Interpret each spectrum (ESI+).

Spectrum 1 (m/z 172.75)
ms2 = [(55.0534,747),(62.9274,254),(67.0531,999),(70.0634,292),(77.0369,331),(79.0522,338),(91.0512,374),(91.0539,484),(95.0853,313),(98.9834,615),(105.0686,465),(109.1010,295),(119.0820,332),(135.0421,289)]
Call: No annotation. RT 11.6 min.

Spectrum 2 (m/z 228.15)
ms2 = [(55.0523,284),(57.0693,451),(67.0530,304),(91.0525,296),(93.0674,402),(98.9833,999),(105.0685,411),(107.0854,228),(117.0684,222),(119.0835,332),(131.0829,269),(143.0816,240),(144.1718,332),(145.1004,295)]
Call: Small ions: 107.0854 C8H11+. RT 11.5 min.

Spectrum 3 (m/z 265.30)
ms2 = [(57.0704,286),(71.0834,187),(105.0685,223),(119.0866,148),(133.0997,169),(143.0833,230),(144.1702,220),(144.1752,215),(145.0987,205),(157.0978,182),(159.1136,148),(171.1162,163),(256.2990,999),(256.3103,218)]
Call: Small ions: 57.0704 C4H9+. RT 11.5 min.

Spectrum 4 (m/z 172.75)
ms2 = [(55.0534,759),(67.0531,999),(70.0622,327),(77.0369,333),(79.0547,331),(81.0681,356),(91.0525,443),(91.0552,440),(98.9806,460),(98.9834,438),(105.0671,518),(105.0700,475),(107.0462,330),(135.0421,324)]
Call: No annotation. RT 11.5 min.

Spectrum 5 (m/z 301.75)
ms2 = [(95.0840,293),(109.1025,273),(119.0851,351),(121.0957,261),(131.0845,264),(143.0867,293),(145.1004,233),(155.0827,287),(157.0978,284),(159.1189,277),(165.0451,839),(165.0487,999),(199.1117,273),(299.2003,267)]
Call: No confident match or formula. RT 11.5 min.

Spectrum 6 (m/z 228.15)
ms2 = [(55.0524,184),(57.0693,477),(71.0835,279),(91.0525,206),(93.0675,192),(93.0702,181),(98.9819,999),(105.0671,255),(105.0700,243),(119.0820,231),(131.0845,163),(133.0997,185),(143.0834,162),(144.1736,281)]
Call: Small ions: 105.0700 C8H9+, 93.0702 C7H9+. RT 11.5 min.

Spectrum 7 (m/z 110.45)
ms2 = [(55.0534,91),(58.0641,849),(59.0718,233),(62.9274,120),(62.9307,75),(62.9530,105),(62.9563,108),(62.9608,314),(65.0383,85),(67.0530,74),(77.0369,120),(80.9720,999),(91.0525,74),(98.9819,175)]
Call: Not annotated. RT 11.5 min.

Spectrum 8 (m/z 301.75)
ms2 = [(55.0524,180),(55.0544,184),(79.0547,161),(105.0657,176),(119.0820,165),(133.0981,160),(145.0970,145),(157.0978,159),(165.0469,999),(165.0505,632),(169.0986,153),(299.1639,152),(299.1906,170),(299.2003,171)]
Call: Small ions: 79.0547 C6H7+, 55.0544 C4H7+. RT 11.5 min.

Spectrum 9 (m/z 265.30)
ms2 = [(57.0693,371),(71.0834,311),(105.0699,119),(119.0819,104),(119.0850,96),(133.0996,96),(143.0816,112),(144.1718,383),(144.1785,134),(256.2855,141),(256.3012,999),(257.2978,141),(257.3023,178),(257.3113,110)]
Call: Not annotated. RT 11.5 min.

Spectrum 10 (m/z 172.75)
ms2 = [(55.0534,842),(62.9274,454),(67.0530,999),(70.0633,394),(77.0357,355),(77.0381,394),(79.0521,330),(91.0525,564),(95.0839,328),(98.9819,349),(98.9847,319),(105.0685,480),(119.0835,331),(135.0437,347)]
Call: No annotation. RT 11.6 min.

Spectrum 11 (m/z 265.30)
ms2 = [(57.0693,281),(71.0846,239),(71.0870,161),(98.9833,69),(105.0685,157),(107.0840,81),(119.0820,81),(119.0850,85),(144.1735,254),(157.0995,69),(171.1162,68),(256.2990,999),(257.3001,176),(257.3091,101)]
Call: Unassigned. RT 11.6 min.

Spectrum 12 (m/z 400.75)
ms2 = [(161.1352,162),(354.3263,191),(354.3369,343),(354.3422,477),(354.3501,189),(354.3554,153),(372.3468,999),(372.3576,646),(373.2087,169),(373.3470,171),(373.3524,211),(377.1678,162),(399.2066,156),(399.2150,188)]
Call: No confident match or formula. RT 11.6 min.

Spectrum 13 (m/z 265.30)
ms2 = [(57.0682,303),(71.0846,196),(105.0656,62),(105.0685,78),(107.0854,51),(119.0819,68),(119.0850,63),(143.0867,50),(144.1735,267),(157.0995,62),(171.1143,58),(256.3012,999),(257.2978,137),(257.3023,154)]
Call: Unassigned. RT 11.5 min.

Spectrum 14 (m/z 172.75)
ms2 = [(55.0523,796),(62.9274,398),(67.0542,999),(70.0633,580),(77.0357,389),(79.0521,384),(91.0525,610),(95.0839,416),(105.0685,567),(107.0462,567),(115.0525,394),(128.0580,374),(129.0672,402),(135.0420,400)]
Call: Unassigned. RT 11.6 min.

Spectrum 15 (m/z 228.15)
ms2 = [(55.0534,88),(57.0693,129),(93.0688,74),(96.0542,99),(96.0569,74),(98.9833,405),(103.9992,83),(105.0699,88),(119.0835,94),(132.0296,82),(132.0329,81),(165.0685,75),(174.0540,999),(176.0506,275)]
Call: Small ions: 105.0699 C8H9+. RT 11.6 min.

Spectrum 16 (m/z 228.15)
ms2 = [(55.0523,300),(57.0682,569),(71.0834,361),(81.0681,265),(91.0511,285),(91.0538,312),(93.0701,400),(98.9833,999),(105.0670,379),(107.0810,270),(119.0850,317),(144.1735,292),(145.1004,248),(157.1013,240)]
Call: Small ions: 157.1013 C12H13+, 93.0701 C7H9+. RT 11.5 min.

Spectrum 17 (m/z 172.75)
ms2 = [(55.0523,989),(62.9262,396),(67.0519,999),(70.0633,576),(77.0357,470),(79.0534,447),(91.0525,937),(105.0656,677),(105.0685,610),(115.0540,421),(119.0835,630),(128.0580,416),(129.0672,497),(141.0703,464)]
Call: No confident match or formula. RT 11.5 min.

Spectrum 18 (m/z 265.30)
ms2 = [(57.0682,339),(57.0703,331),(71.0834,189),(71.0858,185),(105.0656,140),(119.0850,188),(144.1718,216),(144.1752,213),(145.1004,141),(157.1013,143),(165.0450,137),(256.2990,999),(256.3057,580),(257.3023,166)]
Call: Small ions: 57.0703 C4H9+. RT 11.6 min.

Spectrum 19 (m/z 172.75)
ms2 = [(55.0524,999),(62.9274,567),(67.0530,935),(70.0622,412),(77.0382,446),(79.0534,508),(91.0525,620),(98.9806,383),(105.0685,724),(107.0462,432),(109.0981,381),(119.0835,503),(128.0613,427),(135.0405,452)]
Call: No confident match or formula. RT 11.5 min.

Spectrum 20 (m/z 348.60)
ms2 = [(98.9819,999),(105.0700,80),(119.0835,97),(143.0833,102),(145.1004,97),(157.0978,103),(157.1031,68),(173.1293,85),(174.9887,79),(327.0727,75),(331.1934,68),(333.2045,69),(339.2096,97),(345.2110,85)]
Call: Small ions: 105.0700 C8H9+. RT 11.5 min.

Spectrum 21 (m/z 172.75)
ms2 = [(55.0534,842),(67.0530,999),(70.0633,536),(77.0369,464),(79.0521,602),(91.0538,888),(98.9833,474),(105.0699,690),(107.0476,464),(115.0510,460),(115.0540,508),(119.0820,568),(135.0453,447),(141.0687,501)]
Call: Unassigned. RT 11.6 min.

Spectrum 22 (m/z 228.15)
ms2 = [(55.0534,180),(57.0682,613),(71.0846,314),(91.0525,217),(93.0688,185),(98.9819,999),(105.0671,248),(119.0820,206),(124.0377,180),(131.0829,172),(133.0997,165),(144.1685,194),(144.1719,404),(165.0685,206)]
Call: Not annotated. RT 11.5 min.

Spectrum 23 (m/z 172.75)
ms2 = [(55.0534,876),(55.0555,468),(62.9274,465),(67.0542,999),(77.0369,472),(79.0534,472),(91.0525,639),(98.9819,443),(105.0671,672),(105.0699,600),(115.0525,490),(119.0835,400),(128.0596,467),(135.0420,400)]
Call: No confident match or formula. RT 11.6 min.

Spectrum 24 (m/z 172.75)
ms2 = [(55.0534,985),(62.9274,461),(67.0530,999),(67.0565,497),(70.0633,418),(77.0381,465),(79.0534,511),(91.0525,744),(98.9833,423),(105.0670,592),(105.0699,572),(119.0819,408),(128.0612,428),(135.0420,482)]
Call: Unassigned. RT 11.5 min.

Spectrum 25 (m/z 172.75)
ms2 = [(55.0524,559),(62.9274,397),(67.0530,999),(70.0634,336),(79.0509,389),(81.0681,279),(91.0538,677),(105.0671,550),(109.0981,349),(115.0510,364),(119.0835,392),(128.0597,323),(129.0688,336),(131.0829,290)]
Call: Unassigned. RT 11.5 min.

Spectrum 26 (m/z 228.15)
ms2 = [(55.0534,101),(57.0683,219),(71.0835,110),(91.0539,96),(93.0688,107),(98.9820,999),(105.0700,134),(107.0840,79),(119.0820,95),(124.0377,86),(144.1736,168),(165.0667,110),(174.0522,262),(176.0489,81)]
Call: Small ions: 105.0700 C8H9+, 91.0539 C7H7+. RT 11.6 min.

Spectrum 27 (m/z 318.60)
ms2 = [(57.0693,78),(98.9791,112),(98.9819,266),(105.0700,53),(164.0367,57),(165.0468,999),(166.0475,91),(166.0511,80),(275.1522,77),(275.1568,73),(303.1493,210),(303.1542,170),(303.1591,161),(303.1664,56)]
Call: Small ions: 105.0700 C8H9+. RT 11.5 min.

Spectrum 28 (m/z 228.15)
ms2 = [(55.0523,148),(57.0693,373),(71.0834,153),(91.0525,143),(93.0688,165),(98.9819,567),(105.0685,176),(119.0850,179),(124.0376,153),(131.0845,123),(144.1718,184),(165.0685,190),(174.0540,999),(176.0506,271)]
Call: No confident match or formula. RT 11.6 min.

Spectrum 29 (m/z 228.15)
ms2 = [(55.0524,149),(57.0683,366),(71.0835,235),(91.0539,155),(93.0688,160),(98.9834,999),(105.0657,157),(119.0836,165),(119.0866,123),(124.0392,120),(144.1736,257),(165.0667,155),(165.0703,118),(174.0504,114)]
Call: Small ions: 91.0539 C7H7+. RT 11.5 min.

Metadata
Study organism: Water
Preparation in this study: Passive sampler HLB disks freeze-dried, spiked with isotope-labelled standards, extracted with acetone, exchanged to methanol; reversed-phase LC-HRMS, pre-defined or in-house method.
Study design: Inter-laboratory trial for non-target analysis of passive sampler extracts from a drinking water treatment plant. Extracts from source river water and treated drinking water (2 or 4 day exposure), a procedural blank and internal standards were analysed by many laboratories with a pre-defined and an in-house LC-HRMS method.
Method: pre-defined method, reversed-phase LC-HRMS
Material: river water passive sampler extract
Keywords: Network
Accession: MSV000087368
